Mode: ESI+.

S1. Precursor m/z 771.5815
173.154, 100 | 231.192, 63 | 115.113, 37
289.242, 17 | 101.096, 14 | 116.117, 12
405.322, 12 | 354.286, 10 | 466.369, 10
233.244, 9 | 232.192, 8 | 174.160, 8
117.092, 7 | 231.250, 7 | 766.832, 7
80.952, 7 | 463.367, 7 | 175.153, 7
Best ion formula, uncertain: C40H83O13+. RT = 7.1 min

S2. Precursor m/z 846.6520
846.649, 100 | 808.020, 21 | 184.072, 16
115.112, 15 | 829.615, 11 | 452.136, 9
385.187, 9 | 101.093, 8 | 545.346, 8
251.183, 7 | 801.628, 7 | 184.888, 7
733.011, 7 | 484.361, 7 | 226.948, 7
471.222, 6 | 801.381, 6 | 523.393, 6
Neutral losses: CH3NO to 801.628. Fragments with one fitting formula: 115.112 C7H15O+. No formula scored well. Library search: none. RT = 7.4 min

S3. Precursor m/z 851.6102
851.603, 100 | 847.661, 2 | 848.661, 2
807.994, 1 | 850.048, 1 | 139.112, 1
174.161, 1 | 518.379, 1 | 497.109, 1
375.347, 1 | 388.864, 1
Composition C43H88NaO14+; not identified further. Another ion of the same compound would help confirm this. RT = 7.4 min

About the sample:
Source: Homo sapiens
Acquired on: maXis
Preparation in this study: Saliva extracted with methanol-water (4:1); reverse-phase C18 LC-MS/MS, positive electrospray ionisation, maXis QTOF; features processed with MZmine2 and GNPS.
Method: C18 reverse phase, ESI positive, maXis
Dentition stage: Mixed
Extract: methanol-water (4:1)
Clinical group: healthy, caries free
Material: saliva
Title: Children Saliva
Tags: Saliva Childhood Caries Health
